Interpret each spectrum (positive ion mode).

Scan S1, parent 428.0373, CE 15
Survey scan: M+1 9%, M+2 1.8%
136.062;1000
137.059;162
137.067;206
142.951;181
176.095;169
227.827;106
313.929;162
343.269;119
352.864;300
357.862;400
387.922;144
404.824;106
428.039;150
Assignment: Tentatively Adenosine 5'-diphosphate, Nc1ncnc2c1ncn2C1OC(COP(=O)(O)OP(=O)(O)O)C(O)C1O or a related isomer (C10H15N5O10P2, [M+H]+). Retention time: 1.3 min.

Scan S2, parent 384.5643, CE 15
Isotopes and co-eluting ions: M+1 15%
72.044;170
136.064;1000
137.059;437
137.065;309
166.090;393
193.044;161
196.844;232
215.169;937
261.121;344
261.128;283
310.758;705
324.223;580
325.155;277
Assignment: Reads as multiply charged ion. Another ion of the same compound would help confirm this. Estimated probability 0.90. Retention time: 1.3 min.

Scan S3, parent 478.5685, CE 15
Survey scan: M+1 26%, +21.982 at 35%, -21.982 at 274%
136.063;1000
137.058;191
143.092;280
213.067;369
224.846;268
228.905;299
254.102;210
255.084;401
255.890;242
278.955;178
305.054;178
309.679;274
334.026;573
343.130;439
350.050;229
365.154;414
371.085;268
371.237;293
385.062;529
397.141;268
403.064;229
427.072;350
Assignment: Reads as multiply charged ion. Another ion of the same compound would help confirm this. Estimated probability 0.90. Retention time: 1.3 min.

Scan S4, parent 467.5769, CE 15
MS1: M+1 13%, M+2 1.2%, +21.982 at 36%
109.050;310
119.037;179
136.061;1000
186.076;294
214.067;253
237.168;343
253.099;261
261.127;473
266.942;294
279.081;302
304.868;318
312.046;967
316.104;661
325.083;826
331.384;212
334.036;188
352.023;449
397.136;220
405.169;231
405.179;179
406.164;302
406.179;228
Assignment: Reads as multiply charged ion. Another ion of the same compound would help confirm this. Estimated probability 0.90. Retention time: 1.3 min.

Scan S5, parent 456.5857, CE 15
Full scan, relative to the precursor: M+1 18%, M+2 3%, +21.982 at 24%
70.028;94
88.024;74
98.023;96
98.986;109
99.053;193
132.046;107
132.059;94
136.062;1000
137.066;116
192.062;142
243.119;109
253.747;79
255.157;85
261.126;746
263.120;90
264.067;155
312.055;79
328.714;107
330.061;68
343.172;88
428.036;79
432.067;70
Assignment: No annotation. Retention time: 1.6 min.

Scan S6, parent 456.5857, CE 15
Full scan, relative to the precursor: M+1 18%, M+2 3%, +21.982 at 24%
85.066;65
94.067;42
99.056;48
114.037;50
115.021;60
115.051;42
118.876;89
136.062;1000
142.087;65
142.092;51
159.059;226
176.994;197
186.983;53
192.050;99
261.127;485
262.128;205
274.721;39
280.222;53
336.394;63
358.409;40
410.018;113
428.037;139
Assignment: Unknown. Retention time: 1.6 min.

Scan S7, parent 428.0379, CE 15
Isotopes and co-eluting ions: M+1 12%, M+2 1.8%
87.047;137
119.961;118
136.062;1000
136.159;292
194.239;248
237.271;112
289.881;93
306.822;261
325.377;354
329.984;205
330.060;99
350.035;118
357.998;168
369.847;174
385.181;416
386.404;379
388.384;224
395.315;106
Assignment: Composition C10H16N5O10P2+; not identified further. A better scan would help confirm this. Some main peaks are unassigned, so the spectrum may be mixed. Retention time: 1.6 min.

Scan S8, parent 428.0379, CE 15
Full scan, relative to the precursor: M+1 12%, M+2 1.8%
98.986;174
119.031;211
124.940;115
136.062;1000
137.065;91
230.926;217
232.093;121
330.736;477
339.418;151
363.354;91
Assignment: Tentatively Adenosine 5'-diphosphate, Nc1ncnc2c1ncn2C1OC(COP(=O)(O)OP(=O)(O)O)C(O)C1O or a related isomer (C10H15N5O10P2, [M+H]+). Estimated probability 0.65. Retention time: 1.6 min.
Structure candidates for C10H15N5O10P2 [M+H]+, most likely first: Adenosine 5'-diphosphate, Nc1ncnc2c1ncn2C1OC(COP(=O)(O)OP(=O)(O)O)C(O)C1O: 0.26 | Adenosine 3',5'-diphosphate, Nc1ncnc2c1ncn2C1OC(COP(=O)(O)O)C(OP(=O)(O)O)C1O: 0.04 | adenosine-2'-5'-diphosphate, Nc1ncnc2c1ncn2C1OC(COP(=O)(O)O)C(O)C1OP(=O)(O)O: 0.03 | not listed: 0.67

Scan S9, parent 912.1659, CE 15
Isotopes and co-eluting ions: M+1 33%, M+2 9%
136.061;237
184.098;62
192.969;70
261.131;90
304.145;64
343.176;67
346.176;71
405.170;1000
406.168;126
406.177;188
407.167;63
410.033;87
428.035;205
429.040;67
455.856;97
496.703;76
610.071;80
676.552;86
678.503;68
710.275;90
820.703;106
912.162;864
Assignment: [M+H]+ of C27H44N7O20P3S; best candidate, uncertain: 3-Hydroxy-3-methylglutaryl-CoA, CC(O)(CC(=O)O)CC(=O)SCCNC(=O)CCNC(=O)C(O)C(C)(C)COP(=O)(O)OP(=O)(O)OCC1OC(n2cnc3c(N)ncnc32)C(O)C1OP(=O)(O)O. Likely class: Fatty Acyls. Estimated probability 0.61. Retention time: 1.7 min.
Structure candidates for C27H44N7O20P3S [M+H]+, most likely first: 3-Hydroxy-3-methylglutaryl-CoA, CC(O)(CC(=O)O)CC(=O)SCCNC(=O)CCNC(=O)C(O)C(C)(C)COP(=O)(O)OP(=O)(O)OCC1OC(n2cnc3c(N)ncnc32)C(O)C1OP(=O)(O)O: 0.61 | CC(C)(COP(=O)(O)OP(=O)(O)OCC1OC(n2cnc3c(N)ncnc32)C(O)C1OP(=O)(O)O)C(O)C(=O)NCCC(=O)NCCSC(=O)CCC(O)CC(=O)O: 0.08 | CC(CC(=O)O)C(O)C(=O)SCCNC(=O)CCNC(=O)C(O)C(C)(C)COP(=O)(O)OP(=O)(O)OCC1OC(n2cnc3c(N)ncnc32)C(O)C1OP(=O)(O)O: 0.05 | 3-Hydroxyadipyl-CoA, CC(C)(COP(=O)(O)OP(=O)(O)OCC1OC(n2cnc3c(N)ncnc32)C(O)C1OP(=O)(O)O)C(O)C(=O)NCCC(=O)NCCSC(=O)CC(O)CCC(=O)O: 0.03 | CCC(O)(CC(=O)O)C(=O)SCCNC(=O)CCNC(=O)C(O)C(C)(C)COP(=O)(O)OP(=O)(O)OCC1OC(n2cnc3c(N)ncnc32)C(O)C1OP(=O)(O)O: 0.03 | not listed: 0.20
Fragment ions: 912.162: C27H45N7O20P3S+ (precursor) | 710.275: C26H45N7O14P+

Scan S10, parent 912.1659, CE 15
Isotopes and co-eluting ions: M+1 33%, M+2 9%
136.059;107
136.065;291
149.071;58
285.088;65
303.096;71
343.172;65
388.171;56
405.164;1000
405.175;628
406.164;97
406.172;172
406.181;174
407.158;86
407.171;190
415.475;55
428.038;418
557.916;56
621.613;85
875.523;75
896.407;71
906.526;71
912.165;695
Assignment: [M+H]+ of C27H44N7O20P3S, probably 3-Hydroxy-3-methylglutaryl-CoA, CC(O)(CC(=O)O)CC(=O)SCCNC(=O)CCNC(=O)C(O)C(C)(C)COP(=O)(O)OP(=O)(O)OCC1OC(n2cnc3c(N)ncnc32)C(O)C1OP(=O)(O)O. Estimated probability 0.77. Retention time: 1.7 min.
Structure candidates for C27H44N7O20P3S [M+H]+, most likely first: 3-Hydroxy-3-methylglutaryl-CoA, CC(O)(CC(=O)O)CC(=O)SCCNC(=O)CCNC(=O)C(O)C(C)(C)COP(=O)(O)OP(=O)(O)OCC1OC(n2cnc3c(N)ncnc32)C(O)C1OP(=O)(O)O: 0.77 | not listed: 0.23
Fragment ions: 912.165: C27H45N7O20P3S+ (precursor) | 136.059: C4H10NO4+

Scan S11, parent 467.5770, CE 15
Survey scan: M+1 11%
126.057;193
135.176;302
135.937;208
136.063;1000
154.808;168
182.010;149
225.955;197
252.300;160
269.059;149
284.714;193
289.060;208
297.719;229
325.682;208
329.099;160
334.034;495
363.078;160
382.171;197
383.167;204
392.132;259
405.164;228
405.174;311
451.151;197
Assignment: Reads as multiply charged ion. Another ion of the same compound would help confirm this. Estimated probability 0.90. Retention time: 1.7 min.

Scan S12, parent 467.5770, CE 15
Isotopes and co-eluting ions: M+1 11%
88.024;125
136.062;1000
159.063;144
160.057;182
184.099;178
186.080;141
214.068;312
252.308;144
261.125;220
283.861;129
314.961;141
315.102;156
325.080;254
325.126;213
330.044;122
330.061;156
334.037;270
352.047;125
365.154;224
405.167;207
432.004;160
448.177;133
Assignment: Reads as multiply charged ion. Another ion of the same compound would help confirm this. Estimated probability 0.90. Retention time: 1.7 min.

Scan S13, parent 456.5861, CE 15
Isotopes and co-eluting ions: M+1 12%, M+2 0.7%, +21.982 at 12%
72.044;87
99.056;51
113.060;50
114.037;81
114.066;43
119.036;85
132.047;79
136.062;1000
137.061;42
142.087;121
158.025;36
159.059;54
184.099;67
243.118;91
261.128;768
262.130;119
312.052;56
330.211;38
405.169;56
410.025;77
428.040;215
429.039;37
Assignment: Not annotated. Retention time: 1.8 min.

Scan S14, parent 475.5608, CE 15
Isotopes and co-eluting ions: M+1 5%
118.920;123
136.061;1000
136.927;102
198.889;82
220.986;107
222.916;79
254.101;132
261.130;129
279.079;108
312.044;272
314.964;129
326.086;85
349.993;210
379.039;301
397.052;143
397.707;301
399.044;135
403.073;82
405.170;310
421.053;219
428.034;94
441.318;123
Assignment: Reads as multiply charged ion. Another ion of the same compound would help confirm this. Estimated probability 0.90. Retention time: 1.8 min.

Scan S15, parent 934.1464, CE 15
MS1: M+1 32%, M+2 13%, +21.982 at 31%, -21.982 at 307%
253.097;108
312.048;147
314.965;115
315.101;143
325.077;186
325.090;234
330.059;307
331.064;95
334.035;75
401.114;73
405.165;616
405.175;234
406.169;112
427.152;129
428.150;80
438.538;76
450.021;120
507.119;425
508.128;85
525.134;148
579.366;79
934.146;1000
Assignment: [M+Na]+ of C27H44N7O20P3S; probably 3-Hydroxy-3-methylglutaryl-CoA, CC(O)(CC(=O)O)CC(=O)SCCNC(=O)CCNC(=O)C(O)C(C)(C)COP(=O)(O)OP(=O)(O)OCC1OC(n2cnc3c(N)ncnc32)C(O)C1OP(=O)(O)O or a near isomer. Likely class: Fatty Acyls. Estimated probability 0.90. Retention time: 1.8 min.
Structure candidates for C27H44N7O20P3S [M+Na]+, most likely first: 3-Hydroxy-3-methylglutaryl-CoA, CC(O)(CC(=O)O)CC(=O)SCCNC(=O)CCNC(=O)C(O)C(C)(C)COP(=O)(O)OP(=O)(O)OCC1OC(n2cnc3c(N)ncnc32)C(O)C1OP(=O)(O)O: 0.24 | 3-Hydroxyadipyl-CoA, CC(C)(COP(=O)(O)OP(=O)(O)OCC1OC(n2cnc3c(N)ncnc32)C(O)C1OP(=O)(O)O)C(O)C(=O)NCCC(=O)NCCSC(=O)CC(O)CCC(=O)O: 0.07 | CC(O)(CCC(=O)O)C(=O)SCCNC(=O)CCNC(=O)C(O)C(C)(C)COP(=O)(O)OP(=O)(O)OCC1OC(n2cnc3c(N)ncnc32)C(O)C1OP(=O)(O)O: 0.05 | CC(C)(COP(=O)(O)OP(=O)(O)OCC1OC(n2cnc3c(N)ncnc32)C(O)C1OP(=O)(O)O)C(O)C(=O)NCCC(=O)NCCSC(=O)C(O)CC(=O)CCO: 0.04 | CC(C)(COP(=O)(O)OP(=O)(O)OCC1OC(n2cnc3c(N)ncnc32)C(O)C1OP(=O)(O)O)C(O)C(=O)NCCC(=O)NCCSC(=O)C(CO)CCC(=O)O: 0.04 | not listed: 0.56

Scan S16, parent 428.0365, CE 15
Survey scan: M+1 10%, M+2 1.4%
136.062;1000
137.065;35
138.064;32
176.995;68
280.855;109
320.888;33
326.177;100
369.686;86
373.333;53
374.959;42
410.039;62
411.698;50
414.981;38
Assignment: Tentatively Adenosine 5'-diphosphate, Nc1ncnc2c1ncn2C1OC(COP(=O)(O)OP(=O)(O)O)C(O)C1O or a related isomer (C10H15N5O10P2, [M+H]+). Estimated probability 0.66. Retention time: 1.8 min.
Structure candidates for C10H15N5O10P2 [M+H]+, most likely first: adenosine-2'-5'-diphosphate, Nc1ncnc2c1ncn2C1OC(COP(=O)(O)O)C(O)C1OP(=O)(O)O: 0.30 | Adenosine 5'-diphosphate, Nc1ncnc2c1ncn2C1OC(COP(=O)(O)OP(=O)(O)O)C(O)C1O: 0.10 | Adenosine 3',5'-diphosphate, Nc1ncnc2c1ncn2C1OC(COP(=O)(O)O)C(OP(=O)(O)O)C1O: 0.09 | not listed: 0.51

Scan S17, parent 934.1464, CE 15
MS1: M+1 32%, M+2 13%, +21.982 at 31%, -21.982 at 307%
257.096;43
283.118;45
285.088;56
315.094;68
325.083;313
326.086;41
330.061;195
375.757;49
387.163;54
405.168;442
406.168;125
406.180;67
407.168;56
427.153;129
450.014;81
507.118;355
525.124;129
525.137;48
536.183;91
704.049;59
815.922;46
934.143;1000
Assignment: [M+Na]+ of C27H44N7O20P3S; best candidate, uncertain: 3-Hydroxy-3-methylglutaryl-CoA, CC(O)(CC(=O)O)CC(=O)SCCNC(=O)CCNC(=O)C(O)C(C)(C)COP(=O)(O)OP(=O)(O)OCC1OC(n2cnc3c(N)ncnc32)C(O)C1OP(=O)(O)O. Estimated probability 0.53. Retention time: 1.8 min.
Structure candidates for C27H44N7O20P3S [M+Na]+, most likely first: 3-Hydroxy-3-methylglutaryl-CoA, CC(O)(CC(=O)O)CC(=O)SCCNC(=O)CCNC(=O)C(O)C(C)(C)COP(=O)(O)OP(=O)(O)OCC1OC(n2cnc3c(N)ncnc32)C(O)C1OP(=O)(O)O: 0.53 | CC(CC(=O)O)C(O)C(=O)SCCNC(=O)CCNC(=O)C(O)C(C)(C)COP(=O)(O)OP(=O)(O)OCC1OC(n2cnc3c(N)ncnc32)C(O)C1OP(=O)(O)O: 0.07 | 3-Hydroxyadipyl-CoA, CC(C)(COP(=O)(O)OP(=O)(O)OCC1OC(n2cnc3c(N)ncnc32)C(O)C1OP(=O)(O)O)C(O)C(=O)NCCC(=O)NCCSC(=O)CC(O)CCC(=O)O: 0.06 | CC(C(=O)SCCNC(=O)CCNC(=O)C(O)C(C)(C)COP(=O)(O)OP(=O)(O)OCC1OC(n2cnc3c(N)ncnc32)C(O)C1OP(=O)(O)O)C(O)CC(=O)O: 0.06 | CC(C)(COP(=O)(O)OP(=O)(O)OCC1OC(n2cnc3c(N)ncnc32)C(O)C1OP(=O)(O)O)C(O)C(=O)NCCC(=O)NCCSC(=O)CCC(O)CC(=O)O: 0.04 | not listed: 0.24

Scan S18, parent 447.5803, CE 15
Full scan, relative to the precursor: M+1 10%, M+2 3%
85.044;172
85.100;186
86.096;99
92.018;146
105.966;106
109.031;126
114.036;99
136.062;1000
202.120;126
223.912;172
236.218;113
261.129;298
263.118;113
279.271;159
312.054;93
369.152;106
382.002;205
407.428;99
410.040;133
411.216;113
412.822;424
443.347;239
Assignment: Reads as multiply charged ion. Another ion of the same compound would help confirm this. Estimated probability 0.90. Retention time: 1.9 min.

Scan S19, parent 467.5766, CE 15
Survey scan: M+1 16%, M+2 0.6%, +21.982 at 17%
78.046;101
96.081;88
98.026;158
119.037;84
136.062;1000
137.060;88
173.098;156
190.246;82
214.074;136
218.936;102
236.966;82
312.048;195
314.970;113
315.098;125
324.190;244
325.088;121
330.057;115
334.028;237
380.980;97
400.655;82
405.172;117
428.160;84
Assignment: Reads as multiply charged ion. Another ion of the same compound would help confirm this. Estimated probability 0.90. Retention time: 1.9 min.

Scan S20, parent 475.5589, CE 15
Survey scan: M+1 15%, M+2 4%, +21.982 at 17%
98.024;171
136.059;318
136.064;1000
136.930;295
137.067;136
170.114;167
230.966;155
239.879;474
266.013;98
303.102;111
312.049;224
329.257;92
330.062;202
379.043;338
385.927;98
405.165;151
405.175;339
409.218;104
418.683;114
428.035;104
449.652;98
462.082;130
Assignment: Reads as multiply charged ion. Another ion of the same compound would help confirm this. Estimated probability 0.90. Retention time: 2.0 min.

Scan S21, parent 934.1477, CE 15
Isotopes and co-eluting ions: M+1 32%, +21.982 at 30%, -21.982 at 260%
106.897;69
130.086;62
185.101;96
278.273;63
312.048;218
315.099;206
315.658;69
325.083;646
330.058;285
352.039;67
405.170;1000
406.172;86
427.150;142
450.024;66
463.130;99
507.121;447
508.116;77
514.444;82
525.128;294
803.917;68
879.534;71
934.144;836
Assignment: [M+Na]+ of C27H44N7O20P3S; probably 3-Hydroxy-3-methylglutaryl-CoA, CC(O)(CC(=O)O)CC(=O)SCCNC(=O)CCNC(=O)C(O)C(C)(C)COP(=O)(O)OP(=O)(O)OCC1OC(n2cnc3c(N)ncnc32)C(O)C1OP(=O)(O)O or a near isomer. Estimated probability 0.90. Retention time: 2.0 min.
Structure candidates for C27H44N7O20P3S [M+Na]+, most likely first: 3-Hydroxy-3-methylglutaryl-CoA, CC(O)(CC(=O)O)CC(=O)SCCNC(=O)CCNC(=O)C(O)C(C)(C)COP(=O)(O)OP(=O)(O)OCC1OC(n2cnc3c(N)ncnc32)C(O)C1OP(=O)(O)O: 0.24 | 3-Hydroxyadipyl-CoA, CC(C)(COP(=O)(O)OP(=O)(O)OCC1OC(n2cnc3c(N)ncnc32)C(O)C1OP(=O)(O)O)C(O)C(=O)NCCC(=O)NCCSC(=O)CC(O)CCC(=O)O: 0.06 | CC(C)(COP(=O)(O)OP(=O)(O)OCC1OC(n2cnc3c(N)ncnc32)C(O)C1OP(=O)(O)O)C(O)C(=O)NCCC(=O)NCCSC(=O)C(CO)CCC(=O)O: 0.05 | CC(O)(CCC(=O)SCCNC(=O)CCNC(=O)C(O)C(C)(C)COP(=O)(O)OP(=O)(O)OCC1OC(n2cnc3c(N)ncnc32)C(O)C1OP(=O)(O)O)C(=O)O: 0.05 | not listed: 0.60
Fragment ions: 934.144: C27H44N7NaO20P3S+ (precursor) | 130.086: C6H12NO2+

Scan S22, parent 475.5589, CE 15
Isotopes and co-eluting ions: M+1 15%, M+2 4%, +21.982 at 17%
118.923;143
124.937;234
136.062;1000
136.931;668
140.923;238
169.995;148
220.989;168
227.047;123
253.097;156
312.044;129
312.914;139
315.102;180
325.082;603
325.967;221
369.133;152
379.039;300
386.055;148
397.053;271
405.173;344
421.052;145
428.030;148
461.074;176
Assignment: Reads as multiply charged ion. Another ion of the same compound would help confirm this. Estimated probability 0.90. Retention time: 2.0 min.

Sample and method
Acquired on: Waters SYNAPT G2-S
